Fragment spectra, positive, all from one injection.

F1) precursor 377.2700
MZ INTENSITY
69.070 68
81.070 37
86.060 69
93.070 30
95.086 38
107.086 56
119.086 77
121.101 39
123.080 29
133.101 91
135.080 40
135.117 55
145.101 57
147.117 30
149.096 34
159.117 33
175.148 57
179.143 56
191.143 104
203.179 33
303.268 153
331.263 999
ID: Best ion formula, uncertain: C23H37O4+. Elutes at 443 s.
Fragment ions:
331.263 C22H35O2+ loss of CH2O2
303.268 C21H35O+ loss of C2H2O3
191.143 C13H19O+ loss of C10H18O3
179.143 C12H19O+ loss of C11H18O3
175.148 C13H19+
145.101 C11H13+
135.117 C10H15+
135.080 C9H11O+
133.101 C10H13+
119.086 C9H11+
107.086 C8H11+
69.070 C5H9+

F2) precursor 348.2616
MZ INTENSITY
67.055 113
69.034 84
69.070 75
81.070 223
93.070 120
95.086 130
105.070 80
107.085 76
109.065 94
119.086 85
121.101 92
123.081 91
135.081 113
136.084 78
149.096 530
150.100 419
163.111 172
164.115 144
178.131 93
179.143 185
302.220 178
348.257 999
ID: The ion is C22H35O3+. What was isolated is the M+1 isotope of that ion. Elutes at 435 s.

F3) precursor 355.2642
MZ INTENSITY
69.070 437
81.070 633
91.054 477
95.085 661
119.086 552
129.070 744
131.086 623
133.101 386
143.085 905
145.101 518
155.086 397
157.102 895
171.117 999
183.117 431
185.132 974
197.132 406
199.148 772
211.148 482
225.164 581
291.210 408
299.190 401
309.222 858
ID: C24H35O2+; most likely C24H36O3 as [M+H-H2O]+. No structure assigned. Class: Fatty Acyls. Elutes at 438 s.
Fragment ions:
309.222 C22H29O+ loss of C2H6O
291.210 C22H27+ loss of C2H8O2
225.164 C17H21+ loss of C7H14O2
211.148 C16H19+ loss of C8H16O2
199.148 C15H19+ loss of C9H16O2
197.132 C15H17+ loss of C9H18O2
185.132 C14H17+ loss of C10H18O2
183.117 C14H15+ loss of C10H20O2
171.117 C13H15+ loss of C11H20O2
157.102 C12H13+ loss of C12H22O2
155.086 C12H11+
145.101 C11H13+
143.085 C11H11+
133.101 C10H13+
131.086 C10H11+
129.070 C10H9+
119.086 C9H11+
95.085 C7H11+
91.054 C7H7+
81.070 C6H9+
69.070 C5H9+

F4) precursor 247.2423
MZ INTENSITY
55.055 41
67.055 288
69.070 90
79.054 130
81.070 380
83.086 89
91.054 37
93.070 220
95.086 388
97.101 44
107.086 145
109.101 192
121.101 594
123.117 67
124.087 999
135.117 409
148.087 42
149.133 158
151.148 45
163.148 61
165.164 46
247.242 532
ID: The ion is C18H31+. Elutes at 445 s.
Fragment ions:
247.242 precursor
165.164 C12H21+ loss of C6H10
163.148 C12H19+ loss of C6H12
151.148 C11H19+ loss of C7H12
149.133 C11H17+ loss of C7H14
135.117 C10H15+ loss of C8H16
123.117 C9H15+ loss of C9H16
121.101 C9H13+ loss of C9H18
109.101 C8H13+ loss of C10H18
107.086 C8H11+ loss of C10H20
97.101 C7H13+ loss of C11H18
95.086 C7H11+ loss of C11H20
93.070 C7H9+ loss of C11H22
83.086 C6H11+ loss of C12H20
81.070 C6H9+ loss of C12H22
79.054 C6H7+ loss of C12H24
69.070 C5H9+ loss of C13H22
67.055 C5H7+ loss of C13H24
55.055 C4H7+ loss of C14H24
Possible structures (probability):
octadeca-7,9,12-trien-6-ol, CCCCCC=CCC=CC=CC(O)CCCCC as [M+H-H2O]+ (0.16)
octadeca-9,12,15-trien-8-ol, CCC=CCC=CCC=CC(O)CCCCCCC as [M+H-H2O]+ (0.08)
octadeca-3,6,9,12-tetraene, CCC=CCC=CCC=CCC=CCCCCC as [M+H]+ (0.06)
none of these (0.70)

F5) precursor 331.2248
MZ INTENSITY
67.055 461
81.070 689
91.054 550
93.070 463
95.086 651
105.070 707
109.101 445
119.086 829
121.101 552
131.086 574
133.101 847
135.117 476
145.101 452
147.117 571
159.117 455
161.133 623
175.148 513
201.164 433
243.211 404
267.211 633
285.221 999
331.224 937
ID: Best ion formula, uncertain: C19H32NaO3+. Another ion of the same compound would help confirm this. Elutes at 452 s.
Fragment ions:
331.224 precursor
243.211 C18H27+ loss of CH5NaO3
201.164 C15H21+ loss of C4H11NaO3
175.148 C13H19+ loss of C6H13NaO3
161.133 C12H17+ loss of C7H15NaO3
159.117 C12H15+ loss of C7H17NaO3
147.117 C11H15+ loss of C8H17NaO3
145.101 C11H13+ loss of C8H19NaO3
135.117 C10H15+ loss of C9H17NaO3
133.101 C10H13+ loss of C9H19NaO3
131.086 C10H11+
121.101 C9H13+
119.086 C9H11+
109.101 C8H13+
105.070 C8H9+
95.086 C7H11+
93.070 C7H9+
91.054 C7H7+
81.070 C6H9+
67.055 C5H7+

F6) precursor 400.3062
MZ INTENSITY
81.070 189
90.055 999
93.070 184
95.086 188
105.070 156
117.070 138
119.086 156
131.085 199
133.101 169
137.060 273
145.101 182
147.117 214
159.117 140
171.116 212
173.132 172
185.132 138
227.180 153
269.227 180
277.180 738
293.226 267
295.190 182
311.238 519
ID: Best ion formula, uncertain: C22H42NO5+. A better scan would help confirm this. Elutes at 433 s.
Fragment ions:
311.238 C22H31O+ loss of H11NO4
269.227 C20H29+ loss of C2H13NO5
185.132 C14H17+
173.132 C13H17+
171.116 C13H15+
159.117 C12H15+
147.117 C11H15+
145.101 C11H13+
137.060 C8H9O2+
133.101 C10H13+
131.085 C10H11+
119.086 C9H11+
117.070 C9H9+
105.070 C8H9+
95.086 C7H11+
93.070 C7H9+
90.055 C3H8NO2+
81.070 C6H9+

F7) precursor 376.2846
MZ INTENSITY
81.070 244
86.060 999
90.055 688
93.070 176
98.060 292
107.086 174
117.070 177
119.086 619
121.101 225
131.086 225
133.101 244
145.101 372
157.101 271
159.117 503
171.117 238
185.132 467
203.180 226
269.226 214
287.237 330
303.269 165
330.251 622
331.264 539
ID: A weak lead: FA 20:4 amide of alanine, C23H37NO3, [M+H]+. Elutes at 438 s.
Fragment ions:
331.264 C22H35O2+ loss of CH3NO
303.269 C21H35O+ loss of C2H3NO2
287.237 C20H31O+ loss of C3H7NO2
269.226 C20H29+ loss of C3H9NO3
203.180 C15H23+ loss of C8H15NO3
185.132 C14H17+ loss of C9H21NO3
171.117 C13H15+
159.117 C12H15+
157.101 C12H13+
145.101 C11H13+
133.101 C10H13+
131.086 C10H11+
121.101 C9H13+
119.086 C9H11+
117.070 C9H9+
107.086 C8H11+
98.060 C5H8NO+
93.070 C7H9+
90.055 C3H8NO2+
86.060 C4H8NO+
81.070 C6H9+

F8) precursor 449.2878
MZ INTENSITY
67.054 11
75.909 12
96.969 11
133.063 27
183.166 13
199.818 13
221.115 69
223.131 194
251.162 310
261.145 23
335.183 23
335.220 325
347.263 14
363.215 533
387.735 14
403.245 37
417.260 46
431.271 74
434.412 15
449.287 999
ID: Best ion formula, uncertain: C24H42NaO6+. Elutes at 445 s.
Fragment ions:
449.287 precursor
403.245 C22H36NaO5+ loss of C2H6O
363.215 C19H32NaO5+ loss of C5H10O
335.220 C18H32NaO4+ loss of C6H10O2
335.183 C17H28NaO5+ loss of C7H14O
251.162 C13H24NaO3+ loss of C11H18O3
223.131 C11H20NaO3+
221.115 C11H18NaO3+
133.063 C7H10NaO+

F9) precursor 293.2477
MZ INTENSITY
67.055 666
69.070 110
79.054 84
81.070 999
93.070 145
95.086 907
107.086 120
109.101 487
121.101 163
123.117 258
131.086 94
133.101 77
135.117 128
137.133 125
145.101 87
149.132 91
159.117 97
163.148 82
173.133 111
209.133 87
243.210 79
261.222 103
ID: A weak lead: FA 18:3 methyl ester, C19H32O2, [M+H]+. Elutes at 439 s.
Fragment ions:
243.210 C18H27+ loss of CH6O2
163.148 C12H19+ loss of C7H14O2
159.117 C12H15+ loss of C7H18O2
149.132 C11H17+ loss of C8H16O2
145.101 C11H13+ loss of C8H20O2
137.133 C10H17+ loss of C9H16O2
135.117 C10H15+ loss of C9H18O2
133.101 C10H13+ loss of C9H20O2
131.086 C10H11+ loss of C9H22O2
123.117 C9H15+ loss of C10H18O2
121.101 C9H13+ loss of C10H20O2
109.101 C8H13+ loss of C11H20O2
107.086 C8H11+ loss of C11H22O2
95.086 C7H11+ loss of C12H22O2
93.070 C7H9+
81.070 C6H9+
79.054 C6H7+
69.070 C5H9+
67.055 C5H7+

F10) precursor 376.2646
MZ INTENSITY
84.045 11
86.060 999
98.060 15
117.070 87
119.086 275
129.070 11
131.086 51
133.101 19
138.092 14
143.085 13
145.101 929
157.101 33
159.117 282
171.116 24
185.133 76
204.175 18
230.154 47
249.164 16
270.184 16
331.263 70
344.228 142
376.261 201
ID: Best ion formula, uncertain: C26H34NO+. Elutes at 442 s.
Fragment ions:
376.261 precursor
230.154 C15H20NO+ loss of C11H14
185.133 C14H17+ loss of C12H17NO
159.117 C12H15+
145.101 C11H13+
131.086 C10H11+
119.086 C9H11+
117.070 C9H9+
86.060 C4H8NO+

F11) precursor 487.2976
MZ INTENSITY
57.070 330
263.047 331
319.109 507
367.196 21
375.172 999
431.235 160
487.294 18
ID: [M+H]+ of C29H43O4P; best candidate, uncertain: CC(C)(C)c1cc2c(c(C(C)(C)C)c1)OP(=O)(O)Oc1c(cc(C(C)(C)C)cc1C(C)(C)C)C2. Class: Organic phosphoric acids and derivatives. Elutes at 441 s.
Fragment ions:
487.294 precursor
431.235 C25H36O4P+ loss of C4H8
375.172 C21H28O4P+ loss of C8H16
319.109 C17H20O4P+ loss of C12H24
263.047 C13H12O4P+
57.070 C4H9+
Possible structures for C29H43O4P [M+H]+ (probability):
CC(C)(C)c1cc2c(c(C(C)(C)C)c1)OP(=O)(O)Oc1c(cc(C(C)(C)C)cc1C(C)(C)C)C2 (0.54)
CC(C)(C)c1ccc2c(C(C)(C)C)c1Cc1c(C(C)(C)C)ccc(c1C(C)(C)C)OP(=O)(O)O2 (0.04)
COP1(=O)Oc2c(cc(C(C)(C)C)cc2C(C)(C)C)-c2cc(C(C)(C)C)cc(C(C)(C)C)c2O1 (0.04)
CC(C)(C)c1cc2c(c(C(C)(C)C)c1)Cc1c(cc(C(C)(C)C)cc1C(C)(C)C)OP(=O)(O)O2 (0.04)
none of these (0.34)

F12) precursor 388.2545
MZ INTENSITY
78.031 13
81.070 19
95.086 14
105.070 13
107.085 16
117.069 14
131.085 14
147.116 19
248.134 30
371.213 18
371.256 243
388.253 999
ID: By mass alone: 131.085 C10H11+, 117.069 C9H9+, 107.085 C8H11+, 105.070 C8H9+, 95.086 C7H11+, 81.070 C6H9+. No formula scored well. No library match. Elutes at 428 s.

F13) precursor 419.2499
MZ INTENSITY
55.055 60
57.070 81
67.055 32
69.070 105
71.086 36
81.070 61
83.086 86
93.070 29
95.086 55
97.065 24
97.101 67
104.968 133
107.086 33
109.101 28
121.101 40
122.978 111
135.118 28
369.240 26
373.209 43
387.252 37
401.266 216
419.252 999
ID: By mass alone: 121.101 C9H13+, 109.101 C8H13+, 107.086 C8H11+, 97.101 C7H13+, 97.065 C6H9O+, 95.086 C7H11+, 93.070 C7H9+, 83.086 C6H11+, 81.070 C6H9+, 71.086 C5H11+, 69.070 C5H9+, 67.055 C5H7+, 57.070 C4H9+, 55.055 C4H7+. No formula scored well. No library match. Elutes at 434 s.

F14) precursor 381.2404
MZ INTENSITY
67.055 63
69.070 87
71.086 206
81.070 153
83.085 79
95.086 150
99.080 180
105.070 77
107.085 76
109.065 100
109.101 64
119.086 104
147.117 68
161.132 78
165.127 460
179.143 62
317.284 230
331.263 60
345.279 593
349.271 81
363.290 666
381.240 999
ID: By mass alone: 165.127 C11H17O+, 161.132 C12H17+, 147.117 C11H15+, 119.086 C9H11+, 109.101 C8H13+, 109.065 C7H9O+, 107.085 C8H11+, 105.070 C8H9+, 99.080 C6H11O+, 95.086 C7H11+, 83.085 C6H11+, 81.070 C6H9+, 71.086 C5H11+, 69.070 C5H9+, 67.055 C5H7+. No formula scored well. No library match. Elutes at 441 s.

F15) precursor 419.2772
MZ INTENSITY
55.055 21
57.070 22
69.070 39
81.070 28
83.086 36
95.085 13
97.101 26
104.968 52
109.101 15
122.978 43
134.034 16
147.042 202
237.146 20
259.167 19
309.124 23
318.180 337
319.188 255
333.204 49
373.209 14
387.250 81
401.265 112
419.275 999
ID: C23H40NaO5+; most likely C23H40O5 as [M+Na]+. No structure assigned. Elutes at 450 s.
Fragment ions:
419.275 precursor
387.250 C22H36NaO4+ loss of CH4O
333.204 C18H30NaO4+ loss of C5H10O
319.188 C17H28NaO4+ loss of C6H12O
318.180 C17H27NaO4+•
259.167 C15H24NaO2+ loss of C8H16O3
237.146 C12H22NaO3+ loss of C11H18O2
147.042 C7H8NaO2+
109.101 C8H13+
97.101 C7H13+
83.086 C6H11+
81.070 C6H9+
69.070 C5H9+
57.070 C4H9+
55.055 C4H7+

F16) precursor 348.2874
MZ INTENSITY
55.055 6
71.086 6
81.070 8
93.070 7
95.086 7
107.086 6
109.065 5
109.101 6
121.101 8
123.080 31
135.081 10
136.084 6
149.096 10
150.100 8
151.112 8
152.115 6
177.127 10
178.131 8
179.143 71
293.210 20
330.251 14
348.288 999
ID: By mass alone: 135.081 C9H11O+, 123.080 C8H11O+, 121.101 C9H13+, 109.101 C8H13+, 109.065 C7H9O+, 107.086 C8H11+, 95.086 C7H11+, 93.070 C7H9+, 81.070 C6H9+, 71.086 C5H11+, 55.055 C4H7+. No formula scored well. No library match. Elutes at 449 s.

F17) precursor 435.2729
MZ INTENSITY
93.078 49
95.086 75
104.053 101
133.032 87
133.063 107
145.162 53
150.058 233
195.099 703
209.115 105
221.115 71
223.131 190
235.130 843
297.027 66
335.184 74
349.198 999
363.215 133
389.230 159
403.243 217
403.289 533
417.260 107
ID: Precursor loses C2H6O to 389.230. By mass alone: 95.086 C7H11+. No formula scored well. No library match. Elutes at 436 s.

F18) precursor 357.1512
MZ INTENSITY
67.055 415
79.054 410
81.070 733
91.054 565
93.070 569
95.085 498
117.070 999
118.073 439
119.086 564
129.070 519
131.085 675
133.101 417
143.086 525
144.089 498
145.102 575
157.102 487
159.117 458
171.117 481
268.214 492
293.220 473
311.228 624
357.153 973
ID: Reads as iron adduct ion (FeC17H32NOCl+). A better scan would help confirm this. Elutes at 451 s.

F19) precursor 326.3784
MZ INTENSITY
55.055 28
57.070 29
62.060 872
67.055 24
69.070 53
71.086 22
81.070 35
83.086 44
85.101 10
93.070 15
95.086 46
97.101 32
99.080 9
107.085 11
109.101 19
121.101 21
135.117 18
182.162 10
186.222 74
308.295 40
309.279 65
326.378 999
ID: The ion is C22H48N+. A better scan would help confirm this. Elutes at 447 s.

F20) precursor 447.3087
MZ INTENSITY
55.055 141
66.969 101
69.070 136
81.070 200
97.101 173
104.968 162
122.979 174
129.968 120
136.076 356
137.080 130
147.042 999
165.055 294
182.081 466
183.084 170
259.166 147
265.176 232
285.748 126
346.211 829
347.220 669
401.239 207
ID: By mass alone: 136.076 C8H10NO+, 97.101 C7H13+, 81.070 C6H9+, 69.070 C5H9+. No formula scored well. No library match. Elutes at 452 s.

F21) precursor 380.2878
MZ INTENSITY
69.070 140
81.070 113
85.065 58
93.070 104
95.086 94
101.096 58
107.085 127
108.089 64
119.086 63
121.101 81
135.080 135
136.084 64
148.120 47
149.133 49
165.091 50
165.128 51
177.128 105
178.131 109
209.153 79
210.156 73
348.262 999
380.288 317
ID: Best ion formula, uncertain: C23H39O4+. What was isolated is the M+1 isotope of that ion. Elutes at 444 s.

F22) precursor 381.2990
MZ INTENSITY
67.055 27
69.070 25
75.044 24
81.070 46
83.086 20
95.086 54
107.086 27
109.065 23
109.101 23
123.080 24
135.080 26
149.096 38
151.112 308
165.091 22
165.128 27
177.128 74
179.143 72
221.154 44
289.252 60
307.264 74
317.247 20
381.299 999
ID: Best ion formula, uncertain: C23H41O4+. Elutes at 433 s.
Fragment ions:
381.299 precursor
317.247 C21H33O2+ loss of C2H8O2
307.264 C20H35O2+ loss of C3H6O2
289.252 C20H33O+ loss of C3H8O3
221.154 C14H21O2+ loss of C9H20O2
179.143 C12H19O+
177.128 C12H17O+
165.128 C11H17O+
165.091 C10H13O2+
151.112 C10H15O+
149.096 C10H13O+
135.080 C9H11O+
123.080 C8H11O+
109.101 C8H13+
109.065 C7H9O+
107.086 C8H11+
95.086 C7H11+
83.086 C6H11+
81.070 C6H9+
75.044 C3H7O2+
69.070 C5H9+
67.055 C5H7+

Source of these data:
Source given for the study: environmental samples
Mass spectrometer: Q Exactive
Method: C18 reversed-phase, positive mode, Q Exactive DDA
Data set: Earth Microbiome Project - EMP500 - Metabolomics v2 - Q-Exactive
